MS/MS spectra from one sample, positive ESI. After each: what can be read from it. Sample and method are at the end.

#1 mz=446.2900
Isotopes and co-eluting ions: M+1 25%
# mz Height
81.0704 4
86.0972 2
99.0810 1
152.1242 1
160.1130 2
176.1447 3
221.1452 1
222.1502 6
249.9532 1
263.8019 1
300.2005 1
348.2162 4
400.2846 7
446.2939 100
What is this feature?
Losses from the precursor: CH2O2 to 400.2846. Low-mass fragments fit 99.0810 C6H11O+, 81.0704 C6H9+. No confident formula. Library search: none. Observed at 11.5 min. Energy setting: 32.

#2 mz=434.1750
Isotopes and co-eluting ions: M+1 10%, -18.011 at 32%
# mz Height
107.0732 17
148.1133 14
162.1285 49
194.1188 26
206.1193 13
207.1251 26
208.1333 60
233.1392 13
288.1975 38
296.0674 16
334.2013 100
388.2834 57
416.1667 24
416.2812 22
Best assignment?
No confident formula. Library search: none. Observed at 11.4 min. Energy setting: 32.

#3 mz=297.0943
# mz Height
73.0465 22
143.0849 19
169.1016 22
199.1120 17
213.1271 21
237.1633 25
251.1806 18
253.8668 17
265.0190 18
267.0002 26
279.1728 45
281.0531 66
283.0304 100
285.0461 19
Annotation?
Tentative composition C12H18NaO7+. The call may need more than this one scan. The spectrum may be mixed. Observed at 11.5 min. Energy setting: 32.

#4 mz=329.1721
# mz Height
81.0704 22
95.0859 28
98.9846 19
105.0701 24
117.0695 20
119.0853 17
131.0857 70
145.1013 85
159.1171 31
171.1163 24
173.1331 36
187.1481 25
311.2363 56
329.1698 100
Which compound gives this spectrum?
Tentative composition C18H26NaO4+. (p = 0.50) The spectrum may be mixed. Observed at 11.4 min. Energy setting: 32.
Fragment ions: 329.1698 precursor; 187.1481 C14H19+ (loss of C4H7NaO4); 173.1331 C13H17+ (loss of C5H9NaO4); 171.1163 C13H15+ (loss of C5H11NaO4); 159.1171 C12H15+ (loss of C6H11NaO4); 145.1013 C11H13+ (loss of C7H13NaO4); 131.0857 C10H11+ (loss of C8H15NaO4); 119.0853 C9H11+; 117.0695 C9H9+; 105.0701 C8H9+; 95.0859 C7H11+; 81.0704 C6H9+

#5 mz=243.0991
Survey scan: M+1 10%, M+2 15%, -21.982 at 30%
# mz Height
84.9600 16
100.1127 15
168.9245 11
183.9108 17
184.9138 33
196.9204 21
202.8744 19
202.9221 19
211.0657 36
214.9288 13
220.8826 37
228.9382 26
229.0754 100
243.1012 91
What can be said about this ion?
Low-mass fragments fit 100.1127 C6H14N+. No confident formula. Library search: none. Observed at 11.5 min. Energy setting: 32.

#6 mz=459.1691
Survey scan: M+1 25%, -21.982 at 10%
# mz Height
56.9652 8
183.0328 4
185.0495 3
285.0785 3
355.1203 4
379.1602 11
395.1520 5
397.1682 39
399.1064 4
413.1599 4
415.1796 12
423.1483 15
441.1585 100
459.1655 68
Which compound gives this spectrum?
Losses from the precursor: H2O to 441.1585, 2 H2O to 423.1483, CO2 to 415.1796. No confident formula. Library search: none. Observed at 11.5 min. Energy setting: 32.

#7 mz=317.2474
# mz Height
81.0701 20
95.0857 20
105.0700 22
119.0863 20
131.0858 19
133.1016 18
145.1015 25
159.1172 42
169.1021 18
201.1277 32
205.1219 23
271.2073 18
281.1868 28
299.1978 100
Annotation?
Low-mass fragments fit 159.1172 C12H15+, 145.1015 C11H13+, 133.1016 C10H13+, 131.0858 C10H11+, 105.0700 C8H9+, 95.0857 C7H11+, 81.0701 C6H9+. No confident formula. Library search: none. The spectrum may be mixed. Observed at 11.4 min. Energy setting: 32.

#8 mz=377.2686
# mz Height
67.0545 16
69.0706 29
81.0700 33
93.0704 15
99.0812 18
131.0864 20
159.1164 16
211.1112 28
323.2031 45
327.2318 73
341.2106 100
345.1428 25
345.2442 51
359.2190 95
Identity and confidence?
Ion formula C23H37O4+; adduct and structure open. This scan alone may not settle the call. The spectrum may be mixed. Observed at 11.4 min. Energy setting: 32.

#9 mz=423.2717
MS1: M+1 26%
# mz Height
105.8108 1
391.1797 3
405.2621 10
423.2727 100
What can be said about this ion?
Tentative composition C22H40NaO6+. This scan alone may not settle the call. (p = 0.82). Observed at 11.4 min. Energy setting: 32.
Fragment ions: 423.2727 precursor; 405.2621 C22H38NaO5+ (loss of H2O)

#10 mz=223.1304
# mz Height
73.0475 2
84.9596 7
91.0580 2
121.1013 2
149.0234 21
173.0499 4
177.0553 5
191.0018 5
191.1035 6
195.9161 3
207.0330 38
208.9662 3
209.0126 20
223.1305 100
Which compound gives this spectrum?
Likely siloxane background ion. (p = 0.95) The spectrum may be mixed. Observed at 11.5 min. Energy setting: 32.

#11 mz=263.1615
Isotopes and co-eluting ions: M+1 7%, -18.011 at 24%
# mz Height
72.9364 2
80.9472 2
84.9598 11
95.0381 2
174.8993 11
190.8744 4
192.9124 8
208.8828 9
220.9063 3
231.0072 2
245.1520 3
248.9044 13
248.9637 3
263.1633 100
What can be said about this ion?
Likely inorganic or metal-containing ion. (p = 0.80). Observed at 11.5 min. Energy setting: 32.

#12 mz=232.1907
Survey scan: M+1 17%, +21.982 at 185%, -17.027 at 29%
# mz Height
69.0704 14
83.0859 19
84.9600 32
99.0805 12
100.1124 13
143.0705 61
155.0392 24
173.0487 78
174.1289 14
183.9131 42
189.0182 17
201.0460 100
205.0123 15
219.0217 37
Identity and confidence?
Ion formula C12H26NO3+; adduct and structure open. This ion alone may not settle the call. Much of the strong signal is not assigned to this ion. Observed at 11.4 min. Energy setting: 32.

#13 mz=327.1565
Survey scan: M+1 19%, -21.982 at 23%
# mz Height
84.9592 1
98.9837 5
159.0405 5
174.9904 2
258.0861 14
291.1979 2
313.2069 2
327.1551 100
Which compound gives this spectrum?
Ion C18H24NaO4+, likely [M+Na]+ of C18H24O4; structure open. This scan alone may not settle the call. (p = 0.84). Observed at 11.5 min. Energy setting: 32.
Fragment ions: 327.1551 precursor; 258.0861 C13H15NaO4+•

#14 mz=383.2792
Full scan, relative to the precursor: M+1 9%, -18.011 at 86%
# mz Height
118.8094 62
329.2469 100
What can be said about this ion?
Ion formula C22H39O5+; adduct and structure open. This scan alone may not settle the call. (p = 0.90). Observed at 11.5 min. Energy setting: 32.
Fragment ions: 329.2469 C22H33O2+ (loss of 3 H2O)

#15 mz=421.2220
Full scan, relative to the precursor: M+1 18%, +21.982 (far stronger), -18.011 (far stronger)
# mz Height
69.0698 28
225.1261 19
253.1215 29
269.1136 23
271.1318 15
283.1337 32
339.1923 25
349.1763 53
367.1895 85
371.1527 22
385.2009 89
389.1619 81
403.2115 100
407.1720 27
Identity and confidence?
Ion C23H33O7+, likely [M+H]+ of C23H32O7; structure open. Observed at 11.5 min. Energy setting: 32.

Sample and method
Organism or sample type: Homo sapiens
Acquired on: Thermo Q Exactive HF-X Orbitrap
Clinical group: normal semen quality
Birth outcome: Not-live birth
Material: seminal plasma
Sample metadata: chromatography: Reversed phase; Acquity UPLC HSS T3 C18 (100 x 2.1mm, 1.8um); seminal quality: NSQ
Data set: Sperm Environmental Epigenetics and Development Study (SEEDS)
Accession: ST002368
